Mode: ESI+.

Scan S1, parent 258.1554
strong (>30%): 199.107 [C9H15N2O3+ (CH5N3 lost)] 258.156 [C10H20N5O3+ (precursor)]
medium (5-30%): 70.065 [C4H8N+] 141.066 [C6H9N2O2+] 141.102 [C7H13N2O+] 142.070 171.076 [C7H11N2O3+ (C3H9N3 lost)] 183.124 [C8H15N4O+ (C2H5NO2 lost)] 240.122 [C10H16N4O3+•] 241.129 [C10H17N4O3+ (NH3 lost)]
weak (<5%): 96.081 [C6H10N+] 114.066 [C4H8N3O+] 155.081 [C7H11N2O2+] 194.080 212.104 214.129 [C8H16N5O2+ (C2H4O lost)] 216.134 [C9H18N3O3+ (CH2N2 lost)] 240.083
Identity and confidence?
Ion C10H20N5O3+, likely [M+H]+ of C10H19N5O3; structure open. A better scan would help confirm this. Eluted at 2.3 min.
Possible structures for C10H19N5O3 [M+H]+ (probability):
CC(O)C1NC(=O)C(CCCNC(=N)N)NC1=O (in silico) (0.10)
other (0.90)

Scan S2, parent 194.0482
strong (>30%): 159.011 [C6H7O3S+ (H2O + NH3 lost)] 177.021 [C6H9O4S+ (NH3 lost)]
medium (5-30%): 60.045 [C2H6NO+] 89.005 [C3H5OS+] 90.083 148.990 [C4H5O4S+ (C2H7N lost)] 149.060 166.107 176.070 176.092 194.049 [C6H12NO4S+ (precursor)]
Which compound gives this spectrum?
Tentative composition C6H12NO4S+. Eluted at 2.3 min.

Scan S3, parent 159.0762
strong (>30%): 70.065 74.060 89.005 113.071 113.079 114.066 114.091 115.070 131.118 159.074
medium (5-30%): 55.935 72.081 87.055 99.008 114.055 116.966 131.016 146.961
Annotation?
Composition C6H11N2O3+; not identified further. Eluted at 2.3 min.

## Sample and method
Species: Homo sapiens
Preparation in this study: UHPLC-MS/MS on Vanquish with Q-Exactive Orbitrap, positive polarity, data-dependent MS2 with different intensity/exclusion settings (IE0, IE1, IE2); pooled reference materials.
Sample: extract: wet; treatment: omnivore diet; material: stool; method: LC-MS/MS positive, data-dependent MS2 setting IE2
Study: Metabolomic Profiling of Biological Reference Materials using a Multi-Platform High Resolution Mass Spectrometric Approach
Tags: Metabolomics, Biofluid
